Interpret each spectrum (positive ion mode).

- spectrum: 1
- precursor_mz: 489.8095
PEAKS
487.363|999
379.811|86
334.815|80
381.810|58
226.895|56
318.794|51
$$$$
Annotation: Reads as inorganic or metal-containing ion. (p = 0.80). RT 645 s.

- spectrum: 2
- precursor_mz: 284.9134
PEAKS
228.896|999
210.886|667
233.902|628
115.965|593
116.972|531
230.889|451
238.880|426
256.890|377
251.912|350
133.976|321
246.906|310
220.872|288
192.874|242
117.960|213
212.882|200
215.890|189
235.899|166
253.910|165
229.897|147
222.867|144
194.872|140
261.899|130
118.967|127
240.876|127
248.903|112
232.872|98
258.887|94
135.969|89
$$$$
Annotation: Reads as inorganic or metal-containing ion. (p = 0.80). RT 646 s.

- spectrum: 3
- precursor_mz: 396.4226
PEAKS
396.424|999 = precursor
102.092|43 = C5H12NO+
88.075|27 = C4H10NO+
$$$$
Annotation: Ion C26H54NO+, likely [M+H]+ of C26H53NO; structure open. This scan alone may not settle the call. (p = 0.73). RT 659 s.
Candidates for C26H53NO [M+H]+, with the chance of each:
  N-tridecyltridecanamide, CCCCCCCCCCCCCNC(=O)CCCCCCCCCCCC (0.30)
  11-methyl-N-(11-methyldodecyl)dodecanamide, CC(C)CCCCCCCCCCNC(=O)CCCCCCCCCC(C)C (0.04)
  none of these (0.66)

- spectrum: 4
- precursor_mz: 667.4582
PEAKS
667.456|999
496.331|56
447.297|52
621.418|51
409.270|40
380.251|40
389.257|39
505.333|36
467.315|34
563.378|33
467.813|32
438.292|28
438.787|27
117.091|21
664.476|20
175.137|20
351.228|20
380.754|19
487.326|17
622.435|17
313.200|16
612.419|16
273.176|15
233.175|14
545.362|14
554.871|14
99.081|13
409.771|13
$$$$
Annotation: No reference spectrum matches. Formula: undetermined. Losses from the precursor: CH3NO to 622.435, C2H6O to 621.418. RT 664 s.

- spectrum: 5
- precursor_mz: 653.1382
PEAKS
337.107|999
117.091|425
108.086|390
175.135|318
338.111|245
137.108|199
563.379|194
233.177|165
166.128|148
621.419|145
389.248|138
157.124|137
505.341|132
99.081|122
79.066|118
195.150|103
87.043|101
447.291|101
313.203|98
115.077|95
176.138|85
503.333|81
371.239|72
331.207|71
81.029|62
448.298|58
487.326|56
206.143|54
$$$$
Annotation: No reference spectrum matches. Formula: undetermined. Small ions: 87.043 C4H7O2+. RT 673 s.

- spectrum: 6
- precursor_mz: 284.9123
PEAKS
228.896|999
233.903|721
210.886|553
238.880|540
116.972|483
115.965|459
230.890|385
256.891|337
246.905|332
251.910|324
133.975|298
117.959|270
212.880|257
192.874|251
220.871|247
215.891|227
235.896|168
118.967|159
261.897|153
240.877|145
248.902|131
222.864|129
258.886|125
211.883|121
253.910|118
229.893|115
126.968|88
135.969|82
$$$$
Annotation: Reads as inorganic or metal-containing ion. (p = 0.80). RT 676 s.

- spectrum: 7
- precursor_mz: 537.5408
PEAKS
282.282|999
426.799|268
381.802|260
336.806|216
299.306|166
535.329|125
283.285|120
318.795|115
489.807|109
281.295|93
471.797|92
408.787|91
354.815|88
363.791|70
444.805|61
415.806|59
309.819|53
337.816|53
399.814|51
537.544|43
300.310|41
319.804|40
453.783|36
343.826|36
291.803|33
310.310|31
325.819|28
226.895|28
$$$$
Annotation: [M+H]+ of C34H68N2O2; a weak lead is N-[2-(hexadecanoylamino)ethyl]hexadecanamide, CCCCCCCCCCCCCCCC(=O)NCCNC(=O)CCCCCCCCCCCCCCC or something close to it. RT 679 s.

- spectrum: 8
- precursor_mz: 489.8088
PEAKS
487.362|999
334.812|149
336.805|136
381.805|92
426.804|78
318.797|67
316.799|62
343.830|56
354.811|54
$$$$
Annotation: Reads as inorganic or metal-containing ion. (p = 0.80). RT 680 s.

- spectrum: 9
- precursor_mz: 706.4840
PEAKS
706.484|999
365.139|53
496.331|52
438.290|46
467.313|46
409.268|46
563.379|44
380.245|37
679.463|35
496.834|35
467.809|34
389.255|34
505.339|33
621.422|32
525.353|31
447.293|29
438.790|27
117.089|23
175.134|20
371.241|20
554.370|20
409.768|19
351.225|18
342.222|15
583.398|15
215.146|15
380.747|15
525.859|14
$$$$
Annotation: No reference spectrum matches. Ranked ion formulas (unconfirmed): C40H69NO7P+ (85% of fragment height). RT 706 s.

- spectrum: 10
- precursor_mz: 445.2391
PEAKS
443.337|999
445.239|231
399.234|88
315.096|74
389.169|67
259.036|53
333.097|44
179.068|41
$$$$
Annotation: Tentative composition C20H39NaO7P+. Much of the strong signal is not assigned to this ion. RT 706 s.

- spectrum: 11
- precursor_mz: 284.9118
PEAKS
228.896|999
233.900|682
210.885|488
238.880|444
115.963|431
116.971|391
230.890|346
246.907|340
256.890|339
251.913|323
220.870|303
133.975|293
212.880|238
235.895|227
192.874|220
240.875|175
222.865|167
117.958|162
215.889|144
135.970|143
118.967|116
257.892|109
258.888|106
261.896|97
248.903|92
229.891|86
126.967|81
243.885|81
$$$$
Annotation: Reads as inorganic or metal-containing ion. (p = 0.80). RT 707 s.

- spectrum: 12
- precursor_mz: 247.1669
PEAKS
124.087|999 = C6H10N3+ (loss of C6H9N3)
148.088|200 = C8H10N3+ (loss of C4H9N3)
165.112|101 = C8H13N4+ (loss of C4H6N2)
107.062|61 = C6H7N2+ (loss of C6H12N4)
163.099|45 = C8H11N4+ (loss of C4H8N2)
230.889|45
206.141|41 = C10H16N5+ (loss of C2H3N)
149.088|40
212.881|39
189.109|35
$$$$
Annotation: Tentative composition C12H19N6+. (p = 0.74). RT 732 s.

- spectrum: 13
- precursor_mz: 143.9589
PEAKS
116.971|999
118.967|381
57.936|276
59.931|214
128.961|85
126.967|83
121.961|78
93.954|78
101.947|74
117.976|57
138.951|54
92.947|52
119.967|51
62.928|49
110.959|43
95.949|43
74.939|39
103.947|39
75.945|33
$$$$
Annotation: Reads as inorganic or metal-containing ion. (p = 0.80). RT 733 s.

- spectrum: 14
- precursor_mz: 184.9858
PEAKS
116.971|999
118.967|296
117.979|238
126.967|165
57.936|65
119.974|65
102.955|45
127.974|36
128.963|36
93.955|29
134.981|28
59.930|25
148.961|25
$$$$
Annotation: Reads as inorganic or metal-containing ion. (p = 0.80). RT 733 s.

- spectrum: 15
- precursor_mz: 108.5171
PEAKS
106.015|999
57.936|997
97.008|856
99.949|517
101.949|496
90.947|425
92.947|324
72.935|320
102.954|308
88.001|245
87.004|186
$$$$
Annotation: Reads as inorganic or metal-containing ion. This scan alone may not settle the call. (p = 0.77). RT 734 s.

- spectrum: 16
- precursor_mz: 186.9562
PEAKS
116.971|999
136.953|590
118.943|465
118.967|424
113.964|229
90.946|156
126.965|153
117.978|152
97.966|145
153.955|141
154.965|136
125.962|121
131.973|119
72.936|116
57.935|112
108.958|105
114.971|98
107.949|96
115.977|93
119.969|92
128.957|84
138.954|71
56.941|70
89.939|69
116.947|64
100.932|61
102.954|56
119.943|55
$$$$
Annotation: Reads as inorganic or metal-containing ion. (p = 0.80). RT 744 s.

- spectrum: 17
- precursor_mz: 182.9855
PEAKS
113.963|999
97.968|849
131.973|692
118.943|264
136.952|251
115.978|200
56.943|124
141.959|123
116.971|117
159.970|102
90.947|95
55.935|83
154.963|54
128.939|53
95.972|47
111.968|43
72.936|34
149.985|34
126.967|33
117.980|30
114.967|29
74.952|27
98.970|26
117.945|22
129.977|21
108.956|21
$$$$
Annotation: Reads as inorganic or metal-containing ion. (p = 0.80). RT 745 s.

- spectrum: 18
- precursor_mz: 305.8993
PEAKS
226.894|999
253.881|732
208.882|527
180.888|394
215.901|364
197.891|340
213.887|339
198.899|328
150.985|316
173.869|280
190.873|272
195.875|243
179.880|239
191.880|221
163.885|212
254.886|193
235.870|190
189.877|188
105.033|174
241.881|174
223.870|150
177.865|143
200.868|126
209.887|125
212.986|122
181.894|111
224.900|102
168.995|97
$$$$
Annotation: Reads as inorganic or metal-containing ion. (p = 0.80). RT 746 s.

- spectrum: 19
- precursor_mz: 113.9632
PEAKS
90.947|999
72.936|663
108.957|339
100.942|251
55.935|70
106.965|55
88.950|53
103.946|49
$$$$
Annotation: Reads as inorganic or metal-containing ion. (p = 0.80). RT 746 s.

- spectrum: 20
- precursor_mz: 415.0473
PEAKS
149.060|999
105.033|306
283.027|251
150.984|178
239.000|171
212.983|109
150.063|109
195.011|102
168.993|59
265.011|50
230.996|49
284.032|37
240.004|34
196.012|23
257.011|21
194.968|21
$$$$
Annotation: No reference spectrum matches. Ranked ion formulas (unconfirmed): C17H17Cl2N2O6+ (95% of fragment height). RT 748 s.

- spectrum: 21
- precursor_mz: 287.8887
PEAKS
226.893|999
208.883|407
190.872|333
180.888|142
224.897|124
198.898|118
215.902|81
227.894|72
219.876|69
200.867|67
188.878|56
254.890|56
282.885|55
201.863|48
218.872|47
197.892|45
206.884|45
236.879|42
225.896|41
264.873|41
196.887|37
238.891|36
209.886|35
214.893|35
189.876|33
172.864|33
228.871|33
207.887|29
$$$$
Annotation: Reads as inorganic or metal-containing ion. (p = 0.80). RT 749 s.

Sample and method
Sample origin: Homo sapiens
MS platform: maXis
Preparation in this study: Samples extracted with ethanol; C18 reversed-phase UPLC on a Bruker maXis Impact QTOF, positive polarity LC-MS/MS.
Material: skin swab
Method: C18 RP-UPLC maXis Impact positive mode
Clinical group: healthy late preterm infant
